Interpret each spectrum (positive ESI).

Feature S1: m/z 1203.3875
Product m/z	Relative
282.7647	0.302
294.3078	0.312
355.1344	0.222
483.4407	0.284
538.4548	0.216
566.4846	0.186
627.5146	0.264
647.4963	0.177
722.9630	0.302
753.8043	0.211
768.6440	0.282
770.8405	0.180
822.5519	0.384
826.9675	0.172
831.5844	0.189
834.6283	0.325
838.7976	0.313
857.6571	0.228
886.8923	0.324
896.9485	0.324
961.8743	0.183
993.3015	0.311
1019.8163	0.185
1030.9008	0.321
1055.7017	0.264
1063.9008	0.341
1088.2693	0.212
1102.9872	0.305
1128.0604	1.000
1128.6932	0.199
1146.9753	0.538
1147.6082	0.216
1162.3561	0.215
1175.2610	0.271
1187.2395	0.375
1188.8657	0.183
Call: Tentative composition C58H68NaO26+. Much of the strong signal is not assigned to this ion. Elutes at 66.1 min.

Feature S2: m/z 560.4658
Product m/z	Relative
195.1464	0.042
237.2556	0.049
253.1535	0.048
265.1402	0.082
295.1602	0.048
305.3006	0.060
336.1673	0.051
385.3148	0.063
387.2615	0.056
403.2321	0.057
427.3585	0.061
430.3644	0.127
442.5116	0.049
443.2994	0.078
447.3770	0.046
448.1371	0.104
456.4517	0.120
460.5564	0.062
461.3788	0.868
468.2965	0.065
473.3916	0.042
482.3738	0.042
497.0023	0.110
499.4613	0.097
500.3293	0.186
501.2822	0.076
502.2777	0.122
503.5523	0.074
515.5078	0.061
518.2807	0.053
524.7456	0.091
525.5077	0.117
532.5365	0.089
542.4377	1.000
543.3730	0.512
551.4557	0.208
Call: Tentative composition C35H62NO4+. A better scan would help confirm this. Elutes at 80.7 min.

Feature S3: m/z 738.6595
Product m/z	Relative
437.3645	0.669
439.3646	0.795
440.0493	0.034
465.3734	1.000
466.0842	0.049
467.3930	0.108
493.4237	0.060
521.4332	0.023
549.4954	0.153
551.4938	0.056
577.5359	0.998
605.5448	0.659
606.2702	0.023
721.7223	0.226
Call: Peaks explained: 493.4237 C31H57O4+, 437.3645 C27H49O4+. The ion is C45H88NO6+. Elutes at 67.1 min.

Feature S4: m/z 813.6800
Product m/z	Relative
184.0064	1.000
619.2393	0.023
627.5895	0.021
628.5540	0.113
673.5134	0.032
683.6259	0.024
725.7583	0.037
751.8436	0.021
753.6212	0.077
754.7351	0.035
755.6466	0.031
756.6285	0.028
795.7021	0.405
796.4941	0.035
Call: A weak lead: SM 42:2;O2, C47H93N2O6P, [M+H]+. A better scan would help confirm this. Confidence 0.58. Elutes at 81.8 min.

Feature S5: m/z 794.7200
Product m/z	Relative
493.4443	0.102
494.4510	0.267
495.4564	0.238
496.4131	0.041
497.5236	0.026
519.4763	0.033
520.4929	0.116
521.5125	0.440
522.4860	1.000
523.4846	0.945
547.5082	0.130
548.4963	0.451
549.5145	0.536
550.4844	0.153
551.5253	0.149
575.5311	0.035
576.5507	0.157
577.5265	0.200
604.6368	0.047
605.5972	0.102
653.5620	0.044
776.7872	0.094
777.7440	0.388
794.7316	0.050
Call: Fragments: 550.4844 C34H64NO4+, 522.4860 C33H64NO3+. Tentative composition C49H96NO6+. Elutes at 68.1 min.

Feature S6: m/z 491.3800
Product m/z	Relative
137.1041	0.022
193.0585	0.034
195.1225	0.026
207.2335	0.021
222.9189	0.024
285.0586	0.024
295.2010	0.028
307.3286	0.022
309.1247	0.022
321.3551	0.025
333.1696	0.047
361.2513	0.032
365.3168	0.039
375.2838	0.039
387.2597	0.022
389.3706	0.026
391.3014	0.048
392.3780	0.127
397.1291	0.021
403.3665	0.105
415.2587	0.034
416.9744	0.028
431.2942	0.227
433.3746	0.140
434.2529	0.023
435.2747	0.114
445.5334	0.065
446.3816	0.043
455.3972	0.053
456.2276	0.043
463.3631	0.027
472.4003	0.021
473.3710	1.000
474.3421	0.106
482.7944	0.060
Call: Candidate ion formulas, none certain: C27H52N2NaO4+, score 0.09. Precursor loses H2O to 473.3710. Elutes at 78.7 min.

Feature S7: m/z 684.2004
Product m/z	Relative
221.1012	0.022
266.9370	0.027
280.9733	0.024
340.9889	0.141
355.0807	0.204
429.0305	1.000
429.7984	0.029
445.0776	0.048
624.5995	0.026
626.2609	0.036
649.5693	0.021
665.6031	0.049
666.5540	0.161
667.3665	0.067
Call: Likely siloxane background ion. A better scan would help confirm this. Confidence 0.93. Elutes at 77.9 min.

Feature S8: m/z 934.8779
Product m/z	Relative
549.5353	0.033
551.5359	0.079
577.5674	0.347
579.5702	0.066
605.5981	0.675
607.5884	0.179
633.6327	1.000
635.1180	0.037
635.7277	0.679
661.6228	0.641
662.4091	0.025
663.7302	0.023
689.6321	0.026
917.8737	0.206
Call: The ion is C59H116NO6+. Elutes at 72.9 min.

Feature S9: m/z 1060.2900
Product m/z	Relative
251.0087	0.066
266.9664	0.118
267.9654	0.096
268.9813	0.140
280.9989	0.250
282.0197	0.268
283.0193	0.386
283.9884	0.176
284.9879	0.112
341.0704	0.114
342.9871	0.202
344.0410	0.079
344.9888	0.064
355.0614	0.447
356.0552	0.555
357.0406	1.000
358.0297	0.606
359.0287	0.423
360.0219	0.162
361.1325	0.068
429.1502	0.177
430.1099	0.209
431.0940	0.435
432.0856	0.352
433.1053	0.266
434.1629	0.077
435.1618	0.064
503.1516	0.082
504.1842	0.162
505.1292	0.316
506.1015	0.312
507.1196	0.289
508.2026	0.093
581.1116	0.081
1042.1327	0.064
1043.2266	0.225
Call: Main product ions: 507.1196 C16H27O18+, 505.1292 C31H21O7+, 432.0856 C27H14NO5+. Tentative composition C48H54NO26+. Confidence 0.56. Elutes at 67.9 min.

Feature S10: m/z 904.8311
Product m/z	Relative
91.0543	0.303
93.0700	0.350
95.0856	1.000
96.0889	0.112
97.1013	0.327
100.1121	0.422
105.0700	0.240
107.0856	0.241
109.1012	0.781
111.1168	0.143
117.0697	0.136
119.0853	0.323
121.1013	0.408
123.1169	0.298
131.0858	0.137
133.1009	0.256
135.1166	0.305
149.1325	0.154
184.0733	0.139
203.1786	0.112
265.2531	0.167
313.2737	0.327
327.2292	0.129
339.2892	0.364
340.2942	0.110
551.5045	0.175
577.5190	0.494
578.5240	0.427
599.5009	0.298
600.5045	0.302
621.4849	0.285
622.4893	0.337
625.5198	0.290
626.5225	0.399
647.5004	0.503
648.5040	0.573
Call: Tentative composition C57H110NO6+. A better scan would help confirm this. Confidence 0.86. Elutes at 70.0 min.

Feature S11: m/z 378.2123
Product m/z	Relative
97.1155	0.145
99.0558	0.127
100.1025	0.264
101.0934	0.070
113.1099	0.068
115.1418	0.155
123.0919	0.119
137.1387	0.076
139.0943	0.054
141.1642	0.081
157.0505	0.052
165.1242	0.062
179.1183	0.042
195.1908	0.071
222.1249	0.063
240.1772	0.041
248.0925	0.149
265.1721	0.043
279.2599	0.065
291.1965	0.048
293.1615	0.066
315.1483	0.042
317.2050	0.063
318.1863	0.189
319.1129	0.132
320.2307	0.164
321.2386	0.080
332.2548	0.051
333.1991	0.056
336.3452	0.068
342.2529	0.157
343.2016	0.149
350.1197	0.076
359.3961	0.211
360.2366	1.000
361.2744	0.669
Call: By mass alone: 141.1642 C10H21+, 123.0919 C7H11N2+, 99.0558 C4H7N2O+. Elutes at 80.2 min.

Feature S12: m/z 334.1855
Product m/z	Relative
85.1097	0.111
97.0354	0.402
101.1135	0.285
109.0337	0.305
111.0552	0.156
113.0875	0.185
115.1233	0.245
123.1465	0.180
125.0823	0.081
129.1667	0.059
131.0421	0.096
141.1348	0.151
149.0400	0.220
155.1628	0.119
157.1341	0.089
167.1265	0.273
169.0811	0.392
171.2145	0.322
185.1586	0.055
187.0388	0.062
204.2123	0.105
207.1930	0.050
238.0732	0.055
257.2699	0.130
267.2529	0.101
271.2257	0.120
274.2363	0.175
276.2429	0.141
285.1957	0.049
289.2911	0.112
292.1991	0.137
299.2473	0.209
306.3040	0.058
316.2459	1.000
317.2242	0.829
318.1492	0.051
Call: By mass alone: 157.1341 C8H17N2O+, 125.0823 C5H9N4+, 115.1233 C6H15N2+, 111.0552 C5H7N2O+. Elutes at 79.0 min.

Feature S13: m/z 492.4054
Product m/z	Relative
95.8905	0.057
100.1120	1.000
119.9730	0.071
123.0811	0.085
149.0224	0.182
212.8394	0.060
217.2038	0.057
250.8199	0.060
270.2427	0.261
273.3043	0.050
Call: Candidate ion formulas, none certain: C30H54NO4+, score 0.19. By mass alone: 123.0811 C8H11O+, 100.1120 C6H14N+. Elutes at 81.8 min.

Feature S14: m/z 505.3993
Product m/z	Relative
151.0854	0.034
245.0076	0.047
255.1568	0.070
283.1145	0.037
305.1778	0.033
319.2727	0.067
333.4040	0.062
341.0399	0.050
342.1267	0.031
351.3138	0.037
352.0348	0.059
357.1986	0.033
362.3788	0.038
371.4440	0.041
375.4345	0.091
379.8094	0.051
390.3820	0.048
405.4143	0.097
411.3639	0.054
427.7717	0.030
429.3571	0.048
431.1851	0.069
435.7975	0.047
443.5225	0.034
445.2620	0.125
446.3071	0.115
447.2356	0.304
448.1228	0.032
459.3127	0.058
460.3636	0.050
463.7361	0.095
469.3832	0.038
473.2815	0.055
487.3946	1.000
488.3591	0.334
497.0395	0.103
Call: Tentative composition C30H53N2O4+. Elutes at 78.1 min.

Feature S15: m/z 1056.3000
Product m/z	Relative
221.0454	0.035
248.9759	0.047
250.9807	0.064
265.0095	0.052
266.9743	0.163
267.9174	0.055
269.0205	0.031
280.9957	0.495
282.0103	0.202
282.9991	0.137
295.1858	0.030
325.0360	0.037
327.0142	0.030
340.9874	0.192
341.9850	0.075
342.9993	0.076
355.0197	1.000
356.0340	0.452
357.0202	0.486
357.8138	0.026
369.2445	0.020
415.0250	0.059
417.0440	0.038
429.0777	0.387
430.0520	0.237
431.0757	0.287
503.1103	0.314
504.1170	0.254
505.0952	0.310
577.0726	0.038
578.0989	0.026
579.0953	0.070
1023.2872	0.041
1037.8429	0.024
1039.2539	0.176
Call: Likely siloxane background ion. A better scan would help confirm this. Confidence 0.93. Elutes at 67.7 min.

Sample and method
Species: Mus musculus
MS platform: LTQ Orbitrap Velos
Study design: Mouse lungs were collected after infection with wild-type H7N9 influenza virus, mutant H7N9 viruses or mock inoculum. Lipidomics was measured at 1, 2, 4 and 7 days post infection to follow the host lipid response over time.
Material: lung
Time: 2 days
Method: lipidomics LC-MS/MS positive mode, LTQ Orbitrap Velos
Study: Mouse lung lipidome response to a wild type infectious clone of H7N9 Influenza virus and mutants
